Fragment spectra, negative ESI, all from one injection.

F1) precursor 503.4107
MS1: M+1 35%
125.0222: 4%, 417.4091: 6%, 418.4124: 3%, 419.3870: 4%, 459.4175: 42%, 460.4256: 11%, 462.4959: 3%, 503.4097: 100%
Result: Tentative composition C32H55O4-. A better scan would help confirm this. Confidence 0.73. Elutes at 308 s. Energy setting: 20.
Fragment ions: 503.4097 C32H55O4- precursor | 459.4175 C31H55O2- (CO2 lost) | 419.3870 C28H51O2- (C4H4O2 lost) | 417.4091 C29H53O- (C3H2O3 lost)

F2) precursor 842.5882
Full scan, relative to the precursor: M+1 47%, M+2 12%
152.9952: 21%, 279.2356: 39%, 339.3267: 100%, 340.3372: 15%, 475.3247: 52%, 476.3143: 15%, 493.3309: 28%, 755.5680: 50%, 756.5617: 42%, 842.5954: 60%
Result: C46H85NO10P-; most likely C46H86NO10P as [M-H]-. No structure assigned. Elutes at 304 s. Energy setting: 20.

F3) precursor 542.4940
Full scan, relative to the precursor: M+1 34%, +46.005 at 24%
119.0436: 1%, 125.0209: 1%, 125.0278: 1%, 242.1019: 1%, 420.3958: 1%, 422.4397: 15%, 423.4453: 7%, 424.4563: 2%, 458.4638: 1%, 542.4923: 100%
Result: Ion formula C36H64NO2-; adduct and structure open. A better scan would help confirm this. Elutes at 302 s. Energy setting: 20.

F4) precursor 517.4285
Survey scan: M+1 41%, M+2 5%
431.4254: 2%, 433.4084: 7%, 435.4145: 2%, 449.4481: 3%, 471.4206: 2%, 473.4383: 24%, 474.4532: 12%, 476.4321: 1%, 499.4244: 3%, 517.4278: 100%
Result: Ion formula C33H57O4-; adduct and structure open. A better scan would help confirm this. Elutes at 322 s. Energy setting: 20.

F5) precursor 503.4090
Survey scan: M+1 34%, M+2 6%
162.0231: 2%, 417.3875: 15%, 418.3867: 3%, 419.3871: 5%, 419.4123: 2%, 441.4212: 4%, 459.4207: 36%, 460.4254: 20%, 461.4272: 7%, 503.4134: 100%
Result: Tentative composition C32H55O4-. A better scan would help confirm this. Elutes at 309 s. Energy setting: 20.

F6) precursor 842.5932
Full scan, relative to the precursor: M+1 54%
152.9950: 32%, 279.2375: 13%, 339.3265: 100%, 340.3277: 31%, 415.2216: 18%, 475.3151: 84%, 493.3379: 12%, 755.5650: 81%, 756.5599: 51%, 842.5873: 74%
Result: C46H85NO10P-; most likely C46H86NO10P as [M-H]-. No structure assigned. Elutes at 302 s. Energy setting: 20.

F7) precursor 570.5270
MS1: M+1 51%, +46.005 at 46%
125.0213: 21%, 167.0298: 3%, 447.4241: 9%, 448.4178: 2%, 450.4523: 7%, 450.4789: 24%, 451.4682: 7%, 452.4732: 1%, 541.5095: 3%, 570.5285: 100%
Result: Ion formula C38H68NO2-; adduct and structure open. A better scan would help confirm this. Elutes at 330 s. Energy setting: 20.

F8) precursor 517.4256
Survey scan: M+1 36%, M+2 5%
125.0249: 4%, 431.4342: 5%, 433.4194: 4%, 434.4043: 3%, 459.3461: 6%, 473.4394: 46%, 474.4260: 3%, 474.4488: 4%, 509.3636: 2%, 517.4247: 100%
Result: Ion formula C33H57O4-; adduct and structure open. A better scan would help confirm this. Confidence 0.97. Elutes at 318 s. Energy setting: 20.
Fragment ions: 517.4247 C33H57O4- precursor | 473.4394 C32H57O2- (CO2 lost) | 459.3461 C29H47O4- (C4H10 lost) | 125.0249 C6H5O3-

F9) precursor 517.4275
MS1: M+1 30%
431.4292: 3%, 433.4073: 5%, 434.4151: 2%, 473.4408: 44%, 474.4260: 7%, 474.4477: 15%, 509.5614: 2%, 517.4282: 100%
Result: Ion formula C33H57O4-; adduct and structure open. A better scan would help confirm this. Elutes at 319 s. Energy setting: 20.

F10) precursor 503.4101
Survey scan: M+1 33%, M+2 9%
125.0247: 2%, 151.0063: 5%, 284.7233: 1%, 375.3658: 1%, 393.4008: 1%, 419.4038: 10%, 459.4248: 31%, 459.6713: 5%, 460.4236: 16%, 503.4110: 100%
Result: Tentative composition C32H55O4-. Elutes at 309 s. Energy setting: 20.

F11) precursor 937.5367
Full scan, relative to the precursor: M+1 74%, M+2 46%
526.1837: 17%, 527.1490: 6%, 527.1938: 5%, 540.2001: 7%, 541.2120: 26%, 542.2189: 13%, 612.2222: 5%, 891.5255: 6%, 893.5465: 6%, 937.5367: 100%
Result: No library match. No confident formula. Losses from the precursor: CO2 to 893.5465, CH2O2 to 891.5255. Elutes at 317 s. Energy setting: 20.

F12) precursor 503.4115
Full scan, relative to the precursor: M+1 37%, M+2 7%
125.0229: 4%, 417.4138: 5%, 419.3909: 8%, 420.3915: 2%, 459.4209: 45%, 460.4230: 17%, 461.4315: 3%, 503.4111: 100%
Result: Tentative composition C32H55O4-. A better scan would help confirm this. Confidence 0.73. Elutes at 305 s. Energy setting: 20.
Fragment ions: 503.4111 C32H55O4- precursor | 459.4209 C31H55O2- (CO2 lost) | 419.3909 C28H51O2- (C4H4O2 lost)

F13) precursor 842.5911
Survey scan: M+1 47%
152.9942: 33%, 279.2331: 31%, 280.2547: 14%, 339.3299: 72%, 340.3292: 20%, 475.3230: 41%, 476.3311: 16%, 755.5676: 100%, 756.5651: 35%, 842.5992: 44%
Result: Ion formula C46H85NO10P-; adduct and structure open. Elutes at 304 s. Energy setting: 20.

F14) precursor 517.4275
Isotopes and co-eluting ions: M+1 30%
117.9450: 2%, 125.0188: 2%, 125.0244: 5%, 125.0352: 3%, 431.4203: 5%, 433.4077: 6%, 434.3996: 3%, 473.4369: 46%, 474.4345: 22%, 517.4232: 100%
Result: Ion formula C33H57O4-; adduct and structure open. A better scan would help confirm this. Confidence 0.97. Elutes at 319 s. Energy setting: 20.
Fragment ions: 517.4232 C33H57O4- precursor | 473.4369 C32H57O2- (CO2 lost) | 433.4077 C29H53O2- (C4H4O2 lost) | 125.0244 C6H5O3-

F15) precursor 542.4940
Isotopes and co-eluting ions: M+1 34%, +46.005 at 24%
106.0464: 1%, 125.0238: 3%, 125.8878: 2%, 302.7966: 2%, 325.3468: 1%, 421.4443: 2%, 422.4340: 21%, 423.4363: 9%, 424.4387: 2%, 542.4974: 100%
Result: [M-H]- of C36H65NO2; a weak lead is N-[2-(4-hydroxyphenyl)ethyl]octacosanamide, CCCCCCCCCCCCCCCCCCCCCCCCCCCC(=O)NCCc1ccc(O)cc1 or something close to it. Class: Phenols. A better scan would help confirm this. Confidence 0.62. Elutes at 302 s. Energy setting: 20.
Fragment ions: 542.4974 C36H64NO2- precursor | 422.4340 C28H56NO- | 325.3468 C22H45O-
Candidates for C36H65NO2 [M-H]-, with the chance of each: N-[2-(4-hydroxyphenyl)ethyl]octacosanamide, CCCCCCCCCCCCCCCCCCCCCCCCCCCC(=O)NCCc1ccc(O)cc1 62% | none of these 38%

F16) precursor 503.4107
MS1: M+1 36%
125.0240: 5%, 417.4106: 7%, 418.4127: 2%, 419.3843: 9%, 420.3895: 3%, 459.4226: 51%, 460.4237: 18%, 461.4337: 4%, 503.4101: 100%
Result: Tentative composition C32H55O4-. A better scan would help confirm this. Confidence 0.73. Elutes at 303 s. Energy setting: 20.
Fragment ions: 503.4101 C32H55O4- precursor | 459.4226 C31H55O2- (CO2 lost) | 417.4106 C29H53O- (C3H2O3 lost) | 125.0240 C6H5O3-

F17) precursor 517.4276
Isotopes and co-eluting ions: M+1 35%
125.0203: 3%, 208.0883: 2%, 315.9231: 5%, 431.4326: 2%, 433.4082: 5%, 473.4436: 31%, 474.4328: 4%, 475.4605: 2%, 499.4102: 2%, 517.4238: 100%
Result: Ion formula C33H57O4-; adduct and structure open. A better scan would help confirm this. Elutes at 322 s. Energy setting: 20.

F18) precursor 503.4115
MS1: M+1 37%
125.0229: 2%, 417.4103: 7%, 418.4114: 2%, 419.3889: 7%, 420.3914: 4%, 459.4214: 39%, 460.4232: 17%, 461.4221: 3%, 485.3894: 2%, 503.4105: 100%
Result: Tentative composition C32H55O4-. A better scan would help confirm this. Confidence 0.73. Elutes at 306 s. Energy setting: 20.
Fragment ions: 503.4105 C32H55O4- precursor | 459.4214 C31H55O2- (CO2 lost) | 419.3889 C28H51O2- (C4H4O2 lost) | 417.4103 C29H53O- (C3H2O3 lost)

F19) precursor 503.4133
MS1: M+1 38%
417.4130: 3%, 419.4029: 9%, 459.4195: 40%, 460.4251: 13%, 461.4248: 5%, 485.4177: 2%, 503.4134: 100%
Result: Tentative composition C32H55O4-. A better scan would help confirm this. Confidence 0.74. Elutes at 302 s. Energy setting: 20.
Fragment ions: 503.4134 C32H55O4- precursor | 459.4195 C31H55O2- (CO2 lost)

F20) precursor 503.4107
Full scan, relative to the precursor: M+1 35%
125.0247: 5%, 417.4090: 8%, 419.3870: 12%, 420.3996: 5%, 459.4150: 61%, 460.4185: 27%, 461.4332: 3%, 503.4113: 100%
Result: Tentative composition C32H55O4-. A better scan would help confirm this. Elutes at 308 s. Energy setting: 20.

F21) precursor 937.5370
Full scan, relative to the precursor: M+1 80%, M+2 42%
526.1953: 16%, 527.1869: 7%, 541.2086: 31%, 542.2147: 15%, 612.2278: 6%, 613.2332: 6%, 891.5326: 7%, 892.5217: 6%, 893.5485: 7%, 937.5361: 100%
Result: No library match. No confident formula. Losses from the precursor: CO2 to 893.5485, CH2O2 to 891.5326. Elutes at 313 s. Energy setting: 20.

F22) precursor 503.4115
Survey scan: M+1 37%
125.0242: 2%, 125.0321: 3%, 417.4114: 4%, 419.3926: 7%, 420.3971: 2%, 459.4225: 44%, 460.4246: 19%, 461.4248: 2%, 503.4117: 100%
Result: Tentative composition C32H55O4-. A better scan would help confirm this. Confidence 0.73. Elutes at 306 s. Energy setting: 20.
Fragment ions: 503.4117 C32H55O4- precursor | 459.4225 C31H55O2- (CO2 lost) | 417.4114 C29H53O- (C3H2O3 lost) | 125.0242 C6H5O3-

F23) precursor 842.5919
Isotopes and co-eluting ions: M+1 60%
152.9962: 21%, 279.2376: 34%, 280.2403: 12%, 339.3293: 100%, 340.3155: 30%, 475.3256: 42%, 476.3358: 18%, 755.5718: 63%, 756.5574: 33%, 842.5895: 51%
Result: Ion formula C46H85NO10P-; adduct and structure open. Elutes at 301 s. Energy setting: 20.

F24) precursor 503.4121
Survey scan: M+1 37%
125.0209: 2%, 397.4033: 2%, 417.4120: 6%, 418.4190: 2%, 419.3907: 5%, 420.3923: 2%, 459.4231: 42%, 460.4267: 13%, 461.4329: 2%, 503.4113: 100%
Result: Tentative composition C32H55O4-. A better scan would help confirm this. Confidence 0.74. Elutes at 307 s. Energy setting: 20.
Fragment ions: 503.4113 C32H55O4- precursor | 459.4231 C31H55O2- (CO2 lost) | 419.3907 C28H51O2- (C4H4O2 lost) | 417.4120 C29H53O- (C3H2O3 lost)

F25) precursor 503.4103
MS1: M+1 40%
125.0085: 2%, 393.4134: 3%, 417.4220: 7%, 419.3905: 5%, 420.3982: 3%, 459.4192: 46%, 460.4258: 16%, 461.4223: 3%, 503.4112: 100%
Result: Tentative composition C32H55O4-. A better scan would help confirm this. Confidence 0.73. Elutes at 308 s. Energy setting: 20.
Fragment ions: 503.4112 C32H55O4- precursor | 459.4192 C31H55O2- (CO2 lost) | 419.3905 C28H51O2- (C4H4O2 lost)

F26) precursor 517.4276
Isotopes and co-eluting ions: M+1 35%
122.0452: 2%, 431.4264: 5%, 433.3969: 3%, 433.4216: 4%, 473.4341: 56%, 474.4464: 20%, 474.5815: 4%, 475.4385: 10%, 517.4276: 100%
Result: Ion formula C33H57O4-; adduct and structure open. A better scan would help confirm this. Confidence 0.97. Elutes at 322 s. Energy setting: 20.
Fragment ions: 517.4276 C33H57O4- precursor | 473.4341 C32H57O2- (CO2 lost) | 431.4264 C30H55O- (C3H2O3 lost)

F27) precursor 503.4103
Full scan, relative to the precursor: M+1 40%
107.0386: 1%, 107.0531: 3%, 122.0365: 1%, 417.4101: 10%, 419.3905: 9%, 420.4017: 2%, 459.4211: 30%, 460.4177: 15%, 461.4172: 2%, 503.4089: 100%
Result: Tentative composition C32H55O4-. A better scan would help confirm this. Confidence 0.74. Elutes at 308 s. Energy setting: 20.
Fragment ions: 503.4089 C32H55O4- precursor | 459.4211 C31H55O2- (CO2 lost) | 419.3905 C28H51O2- (C4H4O2 lost) | 417.4101 C29H53O- (C3H2O3 lost)

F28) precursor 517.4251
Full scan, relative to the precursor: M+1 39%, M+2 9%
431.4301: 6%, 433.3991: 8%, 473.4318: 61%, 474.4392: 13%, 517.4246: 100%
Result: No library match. Candidate ion formulas, none certain: C28H57N2O6- (52% of fragment height). Elutes at 320 s. Energy setting: 20.

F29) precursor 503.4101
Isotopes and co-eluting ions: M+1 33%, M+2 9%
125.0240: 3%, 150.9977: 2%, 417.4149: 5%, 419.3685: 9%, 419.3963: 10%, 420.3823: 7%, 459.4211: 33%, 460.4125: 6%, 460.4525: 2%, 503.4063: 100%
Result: Tentative composition C32H55O4-. Confidence 0.74. Elutes at 309 s. Energy setting: 20.
Fragment ions: 503.4063 C32H55O4- precursor | 459.4211 C31H55O2- (CO2 lost) | 419.3685 C31H47- (CH8O4 lost) | 125.0240 C6H5O3-

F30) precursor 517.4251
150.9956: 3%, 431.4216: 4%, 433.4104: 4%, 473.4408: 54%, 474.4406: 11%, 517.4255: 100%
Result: Ion formula C33H57O4-; adduct and structure open. A better scan would help confirm this. Elutes at 321 s. Energy setting: 20.

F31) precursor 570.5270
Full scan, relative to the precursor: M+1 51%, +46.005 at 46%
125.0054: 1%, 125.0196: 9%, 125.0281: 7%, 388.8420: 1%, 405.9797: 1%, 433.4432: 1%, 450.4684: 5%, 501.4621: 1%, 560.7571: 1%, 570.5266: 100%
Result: Ion formula C38H68NO2-; adduct and structure open. A better scan would help confirm this. Elutes at 330 s. Energy setting: 20.

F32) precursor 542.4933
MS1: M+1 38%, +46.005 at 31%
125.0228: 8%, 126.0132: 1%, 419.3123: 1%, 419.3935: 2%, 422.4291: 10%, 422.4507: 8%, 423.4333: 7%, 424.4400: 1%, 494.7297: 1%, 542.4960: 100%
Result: Ion formula C36H64NO2-; adduct and structure open. A better scan would help confirm this. Elutes at 301 s. Energy setting: 20.

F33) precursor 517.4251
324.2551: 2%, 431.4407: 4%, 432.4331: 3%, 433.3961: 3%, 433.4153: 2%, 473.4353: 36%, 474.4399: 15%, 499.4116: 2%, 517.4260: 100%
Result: Ion formula C33H57O4-; adduct and structure open. A better scan would help confirm this. Confidence 0.97. Elutes at 321 s. Energy setting: 20.
Fragment ions: 517.4260 C33H57O4- precursor | 499.4116 C33H55O3- (H2O lost) | 473.4353 C32H57O2- (CO2 lost)

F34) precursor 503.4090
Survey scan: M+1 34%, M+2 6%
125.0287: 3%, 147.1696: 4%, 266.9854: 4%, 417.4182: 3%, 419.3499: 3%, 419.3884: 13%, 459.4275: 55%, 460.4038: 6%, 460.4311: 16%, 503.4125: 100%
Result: Tentative composition C32H55O4-. A better scan would help confirm this. Elutes at 309 s. Energy setting: 20.

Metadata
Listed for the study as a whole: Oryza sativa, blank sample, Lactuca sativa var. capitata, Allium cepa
Instrument: Waters Xevo G2 Q-Tof
Sample metadata: organism: Glehnia littoralis; tissue: flower bud, flower
Study: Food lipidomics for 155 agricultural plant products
